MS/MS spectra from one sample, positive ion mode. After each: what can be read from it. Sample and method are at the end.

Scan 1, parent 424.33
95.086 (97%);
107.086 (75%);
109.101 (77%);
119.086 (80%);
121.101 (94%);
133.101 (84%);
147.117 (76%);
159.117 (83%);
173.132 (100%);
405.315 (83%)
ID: Small ions: 119.086 C9H11+, 109.101 C8H13+, 107.086 C8H11+, 95.086 C7H11+. No formula scored well. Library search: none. Eluted at 4.2 min.

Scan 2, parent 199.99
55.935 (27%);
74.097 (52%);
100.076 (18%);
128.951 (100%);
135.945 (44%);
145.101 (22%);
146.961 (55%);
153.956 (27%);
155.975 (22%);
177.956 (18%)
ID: Likely iron adduct ion: FeC4H13O3Cl+. Eluted at 4.0 min.

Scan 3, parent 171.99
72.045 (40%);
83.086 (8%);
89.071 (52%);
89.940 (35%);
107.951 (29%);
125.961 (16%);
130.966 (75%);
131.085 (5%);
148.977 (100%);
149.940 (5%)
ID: Reads as inorganic or metal-containing ion. Eluted at 4.0 min.

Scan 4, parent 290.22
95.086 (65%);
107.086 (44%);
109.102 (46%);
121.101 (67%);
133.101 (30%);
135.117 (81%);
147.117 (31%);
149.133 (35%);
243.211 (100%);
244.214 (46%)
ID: Ion formula C19H29O2+; adduct and structure open. The selected precursor is its M+1 isotope peak. Eluted at 4.3 min.

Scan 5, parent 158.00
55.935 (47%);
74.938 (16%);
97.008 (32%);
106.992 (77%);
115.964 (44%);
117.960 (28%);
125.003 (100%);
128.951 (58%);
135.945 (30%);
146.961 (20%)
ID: Reads as inorganic or metal-containing ion. Eluted at 4.4 min.

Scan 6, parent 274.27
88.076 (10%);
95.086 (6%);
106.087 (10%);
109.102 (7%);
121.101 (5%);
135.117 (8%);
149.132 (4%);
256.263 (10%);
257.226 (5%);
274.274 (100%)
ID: No formula scored well. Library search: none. Eluted at 4.3 min.

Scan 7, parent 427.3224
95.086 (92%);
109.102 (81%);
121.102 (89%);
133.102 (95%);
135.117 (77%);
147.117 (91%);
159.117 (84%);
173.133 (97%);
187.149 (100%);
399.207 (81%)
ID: Small ions: 109.102 C8H13+, 95.086 C7H11+. No formula scored well. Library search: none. Eluted at 4.3 min.

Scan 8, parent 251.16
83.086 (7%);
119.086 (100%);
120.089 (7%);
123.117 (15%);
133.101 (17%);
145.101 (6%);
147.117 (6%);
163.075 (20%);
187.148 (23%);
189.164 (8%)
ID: Small ions: 83.086 C6H11+. No formula scored well. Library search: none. Eluted at 4.1 min.

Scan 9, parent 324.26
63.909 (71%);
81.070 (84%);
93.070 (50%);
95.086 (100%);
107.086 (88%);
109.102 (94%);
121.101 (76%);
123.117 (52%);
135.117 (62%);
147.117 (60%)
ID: Small ions: 109.102 C8H13+, 107.086 C8H11+, 95.086 C7H11+, 93.070 C7H9+, 81.070 C6H9+. No formula scored well. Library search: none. Eluted at 4.1 min.

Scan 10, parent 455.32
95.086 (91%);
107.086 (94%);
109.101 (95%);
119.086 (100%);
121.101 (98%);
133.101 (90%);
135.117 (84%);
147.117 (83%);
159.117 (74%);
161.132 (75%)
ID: Small ions: 119.086 C9H11+, 109.101 C8H13+, 107.086 C8H11+, 95.086 C7H11+. No formula scored well. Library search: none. Eluted at 4.0 min.

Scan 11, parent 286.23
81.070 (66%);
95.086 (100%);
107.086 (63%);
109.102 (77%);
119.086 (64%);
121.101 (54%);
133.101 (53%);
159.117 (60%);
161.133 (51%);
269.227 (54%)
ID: Small ions: 119.086 C9H11+, 109.102 C8H13+, 107.086 C8H11+, 95.086 C7H11+, 81.070 C6H9+. No formula scored well. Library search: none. Eluted at 4.2 min.

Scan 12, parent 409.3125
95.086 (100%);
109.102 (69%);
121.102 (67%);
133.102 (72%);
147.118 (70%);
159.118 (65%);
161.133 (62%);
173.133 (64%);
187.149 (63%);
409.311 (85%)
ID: Small ions: 109.102 C8H13+. No formula scored well. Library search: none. Eluted at 4.3 min.

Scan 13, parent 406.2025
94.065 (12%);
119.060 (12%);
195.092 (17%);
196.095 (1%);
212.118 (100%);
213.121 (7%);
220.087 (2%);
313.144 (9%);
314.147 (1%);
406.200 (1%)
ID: Small ions: 119.060 C7H7N2+, 94.065 C6H8N+. No formula scored well. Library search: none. Eluted at 4.1 min.

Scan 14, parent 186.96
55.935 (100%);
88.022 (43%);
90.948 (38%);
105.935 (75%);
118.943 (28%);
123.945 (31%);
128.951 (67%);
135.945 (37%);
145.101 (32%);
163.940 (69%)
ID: Reads as inorganic or metal-containing ion. Eluted at 4.0 min.

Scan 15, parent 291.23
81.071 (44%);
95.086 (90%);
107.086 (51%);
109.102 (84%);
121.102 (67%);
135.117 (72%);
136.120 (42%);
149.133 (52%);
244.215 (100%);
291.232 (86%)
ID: Small ions: 109.102 C8H13+, 95.086 C7H11+, 81.071 C6H9+. No formula scored well. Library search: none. Eluted at 4.4 min.

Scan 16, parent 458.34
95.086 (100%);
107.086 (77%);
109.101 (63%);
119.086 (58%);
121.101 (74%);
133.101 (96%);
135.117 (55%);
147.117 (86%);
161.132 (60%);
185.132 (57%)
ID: Small ions: 119.086 C9H11+, 109.101 C8H13+, 107.086 C8H11+, 95.086 C7H11+. No formula scored well. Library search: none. Eluted at 4.0 min.

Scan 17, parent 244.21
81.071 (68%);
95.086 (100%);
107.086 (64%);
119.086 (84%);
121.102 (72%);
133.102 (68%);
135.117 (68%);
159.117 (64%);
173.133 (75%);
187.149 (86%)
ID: No formula scored well. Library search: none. Eluted at 4.3 min.

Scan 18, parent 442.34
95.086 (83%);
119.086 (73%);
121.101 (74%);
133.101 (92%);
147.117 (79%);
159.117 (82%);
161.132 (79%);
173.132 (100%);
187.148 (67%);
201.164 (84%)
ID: Ion formula C29H45O3+; adduct and structure open. The selected precursor is its M+1 isotope peak. Eluted at 4.2 min.

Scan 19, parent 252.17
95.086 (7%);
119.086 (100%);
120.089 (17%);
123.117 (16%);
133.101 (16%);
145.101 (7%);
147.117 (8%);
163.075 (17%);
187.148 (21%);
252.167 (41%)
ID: Small ions: 119.086 C9H11+, 95.086 C7H11+. No formula scored well. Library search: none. Eluted at 4.1 min.

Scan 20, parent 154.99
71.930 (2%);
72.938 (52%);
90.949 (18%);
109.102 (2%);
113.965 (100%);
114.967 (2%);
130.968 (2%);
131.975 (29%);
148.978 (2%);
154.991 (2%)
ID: Reads as inorganic or metal-containing ion. Eluted at 4.3 min.

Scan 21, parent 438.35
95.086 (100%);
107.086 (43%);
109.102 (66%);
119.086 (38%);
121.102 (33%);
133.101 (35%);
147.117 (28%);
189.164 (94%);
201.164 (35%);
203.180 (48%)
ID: Small ions: 119.086 C9H11+, 109.102 C8H13+, 107.086 C8H11+, 95.086 C7H11+. No formula scored well. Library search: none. Eluted at 4.2 min.

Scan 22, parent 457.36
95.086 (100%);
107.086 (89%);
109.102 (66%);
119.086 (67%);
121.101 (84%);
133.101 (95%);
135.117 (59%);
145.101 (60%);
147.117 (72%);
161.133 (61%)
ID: Small ions: 119.086 C9H11+, 109.102 C8H13+, 107.086 C8H11+, 95.086 C7H11+. No formula scored well. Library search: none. Eluted at 4.1 min.

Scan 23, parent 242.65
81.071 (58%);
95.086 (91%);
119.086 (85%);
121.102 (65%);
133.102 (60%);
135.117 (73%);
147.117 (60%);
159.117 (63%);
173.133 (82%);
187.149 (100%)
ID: No formula scored well. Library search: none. Eluted at 4.3 min.

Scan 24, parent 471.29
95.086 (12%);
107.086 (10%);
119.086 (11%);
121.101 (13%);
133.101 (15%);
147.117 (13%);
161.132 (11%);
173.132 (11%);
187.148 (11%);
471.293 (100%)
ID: Small ions: 119.086 C9H11+, 107.086 C8H11+, 95.086 C7H11+. No formula scored well. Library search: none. Eluted at 4.1 min.

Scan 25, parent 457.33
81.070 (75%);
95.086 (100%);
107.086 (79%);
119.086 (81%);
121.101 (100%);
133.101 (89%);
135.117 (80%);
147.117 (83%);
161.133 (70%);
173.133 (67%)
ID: Small ions: 119.086 C9H11+, 107.086 C8H11+, 95.086 C7H11+, 81.070 C6H9+. No formula scored well. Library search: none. Eluted at 4.1 min.

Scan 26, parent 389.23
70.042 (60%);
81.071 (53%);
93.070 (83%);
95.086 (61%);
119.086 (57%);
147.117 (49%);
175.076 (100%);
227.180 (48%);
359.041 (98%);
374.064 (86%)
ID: Small ions: 119.086 C9H11+, 95.086 C7H11+, 93.070 C7H9+, 81.071 C6H9+. No formula scored well. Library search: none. Eluted at 4.3 min.

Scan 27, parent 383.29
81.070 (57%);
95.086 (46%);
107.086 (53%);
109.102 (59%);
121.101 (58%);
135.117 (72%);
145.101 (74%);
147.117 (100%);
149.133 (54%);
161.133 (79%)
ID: Small ions: 109.102 C8H13+, 107.086 C8H11+, 95.086 C7H11+, 81.070 C6H9+. No formula scored well. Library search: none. Eluted at 4.3 min.

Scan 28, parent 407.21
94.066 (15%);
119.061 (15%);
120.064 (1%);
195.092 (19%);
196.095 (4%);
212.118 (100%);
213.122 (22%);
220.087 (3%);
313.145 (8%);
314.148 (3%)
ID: Small ions: 119.061 C7H7N2+, 94.066 C6H8N+. No formula scored well. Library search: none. Eluted at 4.1 min.

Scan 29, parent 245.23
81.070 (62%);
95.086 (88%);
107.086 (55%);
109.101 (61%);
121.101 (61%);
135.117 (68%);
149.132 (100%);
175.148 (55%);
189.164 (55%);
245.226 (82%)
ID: No formula scored well. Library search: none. Eluted at 4.4 min.

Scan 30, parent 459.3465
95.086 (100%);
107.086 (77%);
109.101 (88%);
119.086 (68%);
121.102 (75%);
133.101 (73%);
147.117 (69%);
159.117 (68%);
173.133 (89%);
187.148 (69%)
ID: Small ions: 119.086 C9H11+, 109.101 C8H13+, 107.086 C8H11+, 95.086 C7H11+. No formula scored well. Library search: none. Eluted at 4.2 min.

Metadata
Sample origin: Euphorbiaceae
Acquired on: Q-Exactive Plus
Preparation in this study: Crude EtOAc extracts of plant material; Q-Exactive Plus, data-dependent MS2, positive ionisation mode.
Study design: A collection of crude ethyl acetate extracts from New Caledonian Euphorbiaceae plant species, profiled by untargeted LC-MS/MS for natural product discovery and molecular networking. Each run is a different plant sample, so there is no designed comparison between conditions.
Extract: ethyl acetate
Setting: New Caledonia
Material: plant crude extract
Method: Q-Exactive Plus, ddMS2, positive mode
Title: New Caledonian Euphorbiaceae part1
MassIVE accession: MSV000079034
